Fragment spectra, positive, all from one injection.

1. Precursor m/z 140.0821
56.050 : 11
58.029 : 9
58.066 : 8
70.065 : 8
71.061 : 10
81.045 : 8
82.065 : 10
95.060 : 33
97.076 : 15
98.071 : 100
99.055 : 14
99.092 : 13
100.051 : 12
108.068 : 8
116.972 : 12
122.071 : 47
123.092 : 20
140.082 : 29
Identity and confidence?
Ion C6H10N3O+, likely [M+H]+ of C6H9N3O; structure open. Observed at 8.1 min.
Assigned peaks: 140.082: C6H10N3O+ (precursor); 122.071: C6H8N3+ loss of H2O; 100.051: C3H6N3O+ loss of C3H4; 99.055: C4H7N2O+ loss of C2H3N; 98.071: C4H8N3+ loss of C2H2O; 97.076: C5H9N2+ loss of HNCO; 95.060: C5H7N2+ loss of CH3NO; 82.065: C5H8N+ loss of CH2N2O; 81.045: C4H5N2+ loss of C2H5NO; 71.061: C3H7N2+ loss of C3H3NO; 70.065: C4H8N+ loss of C2H2N2O; 58.066: C3H8N+ loss of C3H2N2O; 58.029: C2H4NO+ loss of C4H6N2; 56.050: C3H6N+ loss of C3H4N2O

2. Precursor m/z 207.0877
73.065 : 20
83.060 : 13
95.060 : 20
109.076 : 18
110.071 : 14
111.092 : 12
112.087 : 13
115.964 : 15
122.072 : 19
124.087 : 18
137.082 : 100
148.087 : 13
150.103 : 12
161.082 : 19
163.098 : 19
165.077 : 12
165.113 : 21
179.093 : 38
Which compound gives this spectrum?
Tentative composition C9H11N4O2+. Observed at 8.1 min.
Assigned peaks: 179.093: C8H11N4O+ loss of CO; 165.077: C7H9N4O+ loss of C2H2O; 163.098: C8H11N4+ loss of CO2; 161.082: C8H9N4+ loss of CH2O2; 148.087: C8H10N3+ loss of CHNO2; 137.082: C6H9N4+ loss of C3H2O2; 124.087: C6H10N3+ loss of C3HNO2; 122.072: C6H8N3+ loss of C3H3NO2; 111.092: C6H11N2+ loss of C3N2O2; 110.071: C5H8N3+ loss of C4H3NO2; 109.076: C6H9N2+ loss of C3H2N2O2; 95.060: C5H7N2+; 83.060: C4H7N2+

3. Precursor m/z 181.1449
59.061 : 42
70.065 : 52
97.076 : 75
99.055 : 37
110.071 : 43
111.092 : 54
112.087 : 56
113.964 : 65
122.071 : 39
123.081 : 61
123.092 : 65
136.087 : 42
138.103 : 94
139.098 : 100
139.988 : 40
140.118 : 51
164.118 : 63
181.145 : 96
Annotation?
The ion is C9H17N4+. This scan alone may not settle the call. Observed at 7.5 min.
Assigned peaks: 181.145: C9H17N4+ (precursor); 164.118: C9H14N3+ loss of NH3; 140.118: C7H14N3+ loss of C2H3N; 139.098: C6H11N4+ loss of C3H6; 138.103: C7H12N3+ loss of C2H5N; 136.087: C7H10N3+ loss of C2H7N; 123.092: C7H11N2+ loss of C2H6N2; 122.071: C6H8N3+ loss of C3H9N; 112.087: C5H10N3+ loss of C4H7N; 111.092: C6H11N2+ loss of C3H6N2; 110.071: C5H8N3+ loss of C4H9N; 97.076: C5H9N2+ loss of C4H8N2; 70.065: C4H8N+; 59.061: C2H7N2+

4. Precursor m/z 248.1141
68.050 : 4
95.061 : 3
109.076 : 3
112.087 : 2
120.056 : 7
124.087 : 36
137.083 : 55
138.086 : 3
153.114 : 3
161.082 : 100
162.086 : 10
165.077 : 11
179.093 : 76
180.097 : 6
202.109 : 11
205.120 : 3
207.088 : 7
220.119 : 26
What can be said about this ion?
Tentative composition C11H14N5O2+. Observed at 8.0 min.
Assigned peaks: 220.119: C10H14N5O+ loss of CO; 207.088: C9H11N4O2+ loss of C2H3N; 202.109: C10H12N5+ loss of CH2O2; 179.093: C8H11N4O+ loss of C3H3NO; 165.077: C7H9N4O+ loss of C4H5NO; 161.082: C8H9N4+ loss of C3H5NO2; 137.083: C6H9N4+; 124.087: C6H10N3+; 120.056: C6H6N3+; 68.050: C4H6N+

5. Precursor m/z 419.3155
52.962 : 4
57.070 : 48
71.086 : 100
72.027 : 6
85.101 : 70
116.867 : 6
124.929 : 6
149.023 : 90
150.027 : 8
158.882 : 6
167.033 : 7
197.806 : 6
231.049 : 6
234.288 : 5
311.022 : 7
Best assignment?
Tentative formulas, best first: C26H43O4+ (score 0.87, explains 61%). Top candidate: [M+H]+ of C26H42O4. If C26H43O4+: fragments: 167.033 C8H7O4+, 149.023 C8H5O3+, 85.101 C6H13+, 71.086 C5H11+, 57.070 C4H9+. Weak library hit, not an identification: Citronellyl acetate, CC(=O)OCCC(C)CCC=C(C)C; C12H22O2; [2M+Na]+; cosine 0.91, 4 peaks. Observed at 7.7 min.

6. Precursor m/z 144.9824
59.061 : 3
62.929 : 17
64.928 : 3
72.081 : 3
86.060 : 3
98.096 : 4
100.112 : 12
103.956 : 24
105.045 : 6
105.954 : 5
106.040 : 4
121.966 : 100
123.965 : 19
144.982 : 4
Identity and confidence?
Reads as inorganic or metal-containing ion. Observed at 7.6 min.

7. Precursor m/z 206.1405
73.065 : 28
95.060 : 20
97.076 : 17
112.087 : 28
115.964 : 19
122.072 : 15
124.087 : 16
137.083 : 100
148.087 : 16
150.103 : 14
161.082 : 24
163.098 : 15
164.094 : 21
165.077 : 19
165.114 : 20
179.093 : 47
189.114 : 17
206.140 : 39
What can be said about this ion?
Tentative composition C10H16N5+. Observed at 7.9 min.
Assigned peaks: 206.140: C10H16N5+ (precursor); 189.114: C10H13N4+ loss of NH3; 165.114: C8H13N4+ loss of C2H3N; 164.094: C7H10N5+ loss of C3H6; 163.098: C8H11N4+ loss of C2H5N; 161.082: C8H9N4+ loss of C2H7N; 150.103: C8H12N3+ loss of C2H4N2; 148.087: C8H10N3+ loss of C2H6N2; 137.083: C6H9N4+ loss of C4H7N; 124.087: C6H10N3+ loss of C4H6N2; 122.072: C6H8N3+ loss of C4H8N2; 112.087: C5H10N3+ loss of C5H6N2; 97.076: C5H9N2+; 95.060: C5H7N2+

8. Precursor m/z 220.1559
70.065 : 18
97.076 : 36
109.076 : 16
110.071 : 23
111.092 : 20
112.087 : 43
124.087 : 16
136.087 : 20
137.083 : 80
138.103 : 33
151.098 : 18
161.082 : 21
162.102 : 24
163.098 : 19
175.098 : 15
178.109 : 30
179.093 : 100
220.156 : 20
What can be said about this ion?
Tentative composition C11H18N5+. Observed at 7.7 min.
Assigned peaks: 220.156: C11H18N5+ (precursor); 178.109: C8H12N5+ loss of C3H6; 175.098: C9H11N4+ loss of C2H7N; 163.098: C8H11N4+ loss of C3H7N; 162.102: C9H12N3+ loss of C2H6N2; 161.082: C8H9N4+ loss of C3H9N; 151.098: C7H11N4+ loss of C4H7N; 138.103: C7H12N3+ loss of C4H6N2; 137.083: C6H9N4+ loss of C5H9N; 136.087: C7H10N3+ loss of C4H8N2; 124.087: C6H10N3+ loss of C5H8N2; 112.087: C5H10N3+; 111.092: C6H11N2+; 110.071: C5H8N3+; 109.076: C6H9N2+; 97.076: C5H9N2+; 70.065: C4H8N+

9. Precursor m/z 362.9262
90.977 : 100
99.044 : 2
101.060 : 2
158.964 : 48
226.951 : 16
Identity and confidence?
Probably not a sample metabolite as such: salt cluster ion, C5H5O10Na6+. Observed at 7.5 min.

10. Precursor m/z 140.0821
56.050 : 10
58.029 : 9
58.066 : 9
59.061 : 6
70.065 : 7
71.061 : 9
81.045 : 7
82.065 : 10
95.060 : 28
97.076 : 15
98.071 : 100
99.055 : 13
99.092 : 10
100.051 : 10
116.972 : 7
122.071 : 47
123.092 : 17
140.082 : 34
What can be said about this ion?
Ion C6H10N3O+, likely [M+H]+ of C6H9N3O; structure open. Observed at 7.8 min.
Assigned peaks: 140.082: C6H10N3O+ (precursor); 122.071: C6H8N3+ loss of H2O; 100.051: C3H6N3O+ loss of C3H4; 99.055: C4H7N2O+ loss of C2H3N; 98.071: C4H8N3+ loss of C2H2O; 97.076: C5H9N2+ loss of HNCO; 95.060: C5H7N2+ loss of CH3NO; 82.065: C5H8N+ loss of CH2N2O; 81.045: C4H5N2+ loss of C2H5NO; 71.061: C3H7N2+ loss of C3H3NO; 70.065: C4H8N+ loss of C2H2N2O; 59.061: C2H7N2+ loss of C4H3NO; 58.066: C3H8N+ loss of C3H2N2O; 58.029: C2H4NO+ loss of C4H6N2; 56.050: C3H6N+ loss of C3H4N2O

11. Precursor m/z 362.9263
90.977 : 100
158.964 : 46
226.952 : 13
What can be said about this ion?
Probably not a sample metabolite as such: salt cluster ion, C5H5O10Na6+. Observed at 8.2 min.

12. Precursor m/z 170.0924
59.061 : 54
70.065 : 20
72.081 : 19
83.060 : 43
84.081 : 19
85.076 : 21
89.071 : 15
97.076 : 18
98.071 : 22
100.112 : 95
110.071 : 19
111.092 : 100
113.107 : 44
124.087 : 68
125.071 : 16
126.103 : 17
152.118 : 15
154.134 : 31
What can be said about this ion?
Ion C7H12N3O2+, likely [M+H]+ of C7H11N3O2; structure open. Observed at 7.5 min.
Structure candidates, most likely first: 1-Methyl-L-histidine, Cn1cnc(CC(N)C(=O)O)c1 as [M+H]+ 0.06; 3-methylhistidine, C[n+]1c[nH]cc1CC(N)C(=O)O as [M+H]+ 0.06; 2-(1H-imidazol-5-ylmethylamino)propanoic acid, CC(NCc1cnc[nH]1)C(=O)O as [M+H]+ 0.04; other 0.84
Assigned peaks: 126.103: C6H12N3+ loss of CO2; 125.071: C6H9N2O+ loss of CH3NO; 124.087: C6H10N3+ loss of CH2O2; 111.092: C6H11N2+ loss of CHNO2; 110.071: C5H8N3+ loss of C2H4O2; 98.071: C4H8N3+ loss of C3H4O2; 97.076: C5H9N2+ loss of C2H3NO2; 89.071: C3H9N2O+ loss of C4H3NO; 85.076: C4H9N2+ loss of C3H3NO2; 84.081: C5H10N+ loss of C2H2N2O2; 83.060: C4H7N2+ loss of C3H5NO2; 72.081: C4H10N+ loss of C3H2N2O2; 70.065: C4H8N+; 59.061: C2H7N2+

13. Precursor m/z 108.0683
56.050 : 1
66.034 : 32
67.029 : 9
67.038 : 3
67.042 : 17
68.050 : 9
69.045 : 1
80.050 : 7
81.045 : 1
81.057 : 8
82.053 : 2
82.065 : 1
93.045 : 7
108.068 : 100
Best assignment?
Losses from the precursor: HCN to 81.057. Small ions: 93.045 C5H5N2+, 80.050 C5H6N+, 68.050 C4H6N+, 67.029 C3H3N2+, 66.034 C4H4N+. Observed at 8.1 min.

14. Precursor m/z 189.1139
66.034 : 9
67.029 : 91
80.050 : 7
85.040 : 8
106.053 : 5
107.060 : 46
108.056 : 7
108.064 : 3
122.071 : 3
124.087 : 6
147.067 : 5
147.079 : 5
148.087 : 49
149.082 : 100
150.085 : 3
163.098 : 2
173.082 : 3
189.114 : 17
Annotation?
Tentative composition C10H13N4+. This ion alone may not settle the call. Observed at 8.1 min.
Assigned peaks: 189.114: C10H13N4+ (precursor); 149.082: C7H9N4+ loss of C3H4; 148.087: C8H10N3+ loss of C2H3N; 147.067: C7H7N4+ loss of C3H6; 124.087: C6H10N3+ loss of C4H3N; 108.056: C5H6N3+ loss of C5H7N; 107.060: C6H7N2+ loss of C4H6N2; 80.050: C5H6N+; 67.029: C3H3N2+; 66.034: C4H4N+

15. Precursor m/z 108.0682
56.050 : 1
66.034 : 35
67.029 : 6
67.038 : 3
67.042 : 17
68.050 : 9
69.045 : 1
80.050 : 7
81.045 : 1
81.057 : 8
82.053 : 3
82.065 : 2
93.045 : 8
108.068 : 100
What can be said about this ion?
Losses from the precursor: HCN to 81.057. Small ions: 93.045 C5H5N2+, 80.050 C5H6N+, 68.050 C4H6N+, 67.029 C3H3N2+, 66.034 C4H4N+. Observed at 7.5 min.

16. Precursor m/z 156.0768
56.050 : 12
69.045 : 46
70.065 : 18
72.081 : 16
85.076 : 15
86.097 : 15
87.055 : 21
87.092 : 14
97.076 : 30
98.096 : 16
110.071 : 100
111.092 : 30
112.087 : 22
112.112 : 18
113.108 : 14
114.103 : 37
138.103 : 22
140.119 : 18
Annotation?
Tentatively histidine, NC(Cc1c[nH]cn1)C(=O)O (C6H9N3O2, [M+H]+). Observed at 7.7 min.
Structure candidates for C6H9N3O2 [M+H]+, most likely first: histidine, NC(Cc1c[nH]cn1)C(=O)O 0.62; other 0.38
Assigned peaks: 112.087: C5H10N3+ loss of CO2; 110.071: C5H8N3+ loss of CH2O2; 97.076: C5H9N2+ loss of CHNO2; 87.055: C3H7N2O+ loss of C3H3NO; 85.076: C4H9N2+ loss of C2HNO2; 72.081: C4H10N+ loss of C2N2O2; 70.065: C4H8N+ loss of C2H2N2O2; 69.045: C3H5N2+ loss of C3H5NO2; 56.050: C3H6N+

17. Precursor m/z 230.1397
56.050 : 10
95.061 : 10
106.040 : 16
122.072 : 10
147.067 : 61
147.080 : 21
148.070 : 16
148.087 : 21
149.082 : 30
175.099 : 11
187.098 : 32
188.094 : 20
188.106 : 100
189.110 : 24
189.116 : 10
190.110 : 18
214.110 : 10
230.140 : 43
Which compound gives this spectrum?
Tentative composition C12H16N5+. This ion alone may not settle the call. Observed at 8.0 min.
Assigned peaks: 230.140: C12H16N5+ (precursor); 214.110: C11H12N5+ loss of CH4; 188.106: C10H12N4+•; 188.094: C9H10N5+ loss of C3H6; 187.098: C10H11N4+ loss of C2H5N; 175.099: C9H11N4+ loss of C3H5N; 149.082: C7H9N4+ loss of C5H7N; 148.087: C8H10N3+ loss of C4H6N2; 147.080: C8H9N3+•; 147.067: C7H7N4+ loss of C5H9N; 122.072: C6H8N3+; 106.040: C5H4N3+; 95.061: C5H7N2+; 56.050: C3H6N+

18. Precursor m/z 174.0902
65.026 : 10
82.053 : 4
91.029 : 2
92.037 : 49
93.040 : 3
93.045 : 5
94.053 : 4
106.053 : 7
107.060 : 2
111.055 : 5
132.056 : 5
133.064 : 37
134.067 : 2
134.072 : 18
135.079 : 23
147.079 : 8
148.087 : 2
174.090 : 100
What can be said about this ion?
Losses from the precursor: HCN to 147.079. Small ions: 134.072 C7H8N3+, 132.056 C7H6N3+. Observed at 8.1 min.

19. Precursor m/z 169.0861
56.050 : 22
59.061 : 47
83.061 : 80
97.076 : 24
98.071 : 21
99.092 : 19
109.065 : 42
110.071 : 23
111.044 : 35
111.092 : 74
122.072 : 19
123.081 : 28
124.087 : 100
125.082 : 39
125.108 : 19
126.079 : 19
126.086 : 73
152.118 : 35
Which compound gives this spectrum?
Losses from the precursor: HNCO to 126.079, CH2O2 to 123.081, C2H4O2 to 109.065. Small ions: 124.087 C6H10N3+, 123.081 C8H11O+, 122.072 C6H8N3+, 111.092 C6H11N2+, 111.044 C6H7O2+, 110.071 C5H8N3+, 109.065 C7H9O+, 99.092 C5H11N2+, 98.071 C4H8N3+, 97.076 C5H9N2+, 59.061 C2H7N2+. Observed at 8.1 min.

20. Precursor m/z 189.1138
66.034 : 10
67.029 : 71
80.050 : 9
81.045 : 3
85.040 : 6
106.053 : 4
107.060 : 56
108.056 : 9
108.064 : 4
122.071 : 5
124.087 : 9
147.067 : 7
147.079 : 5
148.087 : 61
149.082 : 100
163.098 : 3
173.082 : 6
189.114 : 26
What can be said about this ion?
Tentative composition C10H13N4+. This scan alone may not settle the call. Observed at 7.7 min.
Assigned peaks: 189.114: C10H13N4+ (precursor); 173.082: C9H9N4+ loss of CH4; 149.082: C7H9N4+ loss of C3H4; 148.087: C8H10N3+ loss of C2H3N; 147.067: C7H7N4+ loss of C3H6; 124.087: C6H10N3+ loss of C4H3N; 122.071: C6H8N3+ loss of C4H5N; 108.056: C5H6N3+ loss of C5H7N; 107.060: C6H7N2+ loss of C4H6N2; 80.050: C5H6N+; 67.029: C3H3N2+; 66.034: C4H4N+

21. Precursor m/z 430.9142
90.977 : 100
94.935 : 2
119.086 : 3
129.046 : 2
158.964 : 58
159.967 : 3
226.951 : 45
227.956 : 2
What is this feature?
Probably not a sample metabolite as such: salt cluster ion, C6H6O12Na7+. Observed at 8.2 min.

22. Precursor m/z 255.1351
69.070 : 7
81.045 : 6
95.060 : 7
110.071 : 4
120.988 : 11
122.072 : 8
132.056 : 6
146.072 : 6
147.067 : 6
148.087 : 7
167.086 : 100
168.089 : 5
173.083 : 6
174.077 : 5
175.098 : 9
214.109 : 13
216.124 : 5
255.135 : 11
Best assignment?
The ion is C13H15N6+. This ion alone may not settle the call. Much of the strong signal is not assigned to this ion. Observed at 8.1 min.

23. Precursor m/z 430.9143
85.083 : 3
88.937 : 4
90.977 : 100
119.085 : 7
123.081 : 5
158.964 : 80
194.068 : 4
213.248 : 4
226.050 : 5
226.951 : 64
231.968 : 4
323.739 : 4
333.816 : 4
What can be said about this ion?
Probably not a sample metabolite as such: salt cluster ion, C6H6O12Na7+. Observed at 7.6 min.

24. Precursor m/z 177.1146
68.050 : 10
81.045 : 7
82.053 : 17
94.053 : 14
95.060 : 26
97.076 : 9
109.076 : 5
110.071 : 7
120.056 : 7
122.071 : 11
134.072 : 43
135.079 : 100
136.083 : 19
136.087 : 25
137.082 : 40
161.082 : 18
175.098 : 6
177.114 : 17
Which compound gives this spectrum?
Small ions: 161.082 C8H9N4+, 137.082 C6H9N4+, 136.087 C7H10N3+, 134.072 C7H8N3+, 122.071 C6H8N3+, 120.056 C6H6N3+, 110.071 C5H8N3+, 109.076 C6H9N2+, 97.076 C5H9N2+, 95.060 C5H7N2+, 81.045 C4H5N2+, 68.050 C4H6N+. Observed at 7.8 min.

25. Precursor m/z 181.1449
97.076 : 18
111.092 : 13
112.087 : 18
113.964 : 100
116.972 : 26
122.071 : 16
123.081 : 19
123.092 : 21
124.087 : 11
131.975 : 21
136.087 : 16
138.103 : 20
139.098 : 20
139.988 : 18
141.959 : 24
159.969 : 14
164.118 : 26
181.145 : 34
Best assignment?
The ion is C9H17N4+. This ion alone may not settle the call. Observed at 8.1 min.

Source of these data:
Sample metadata: blank injection
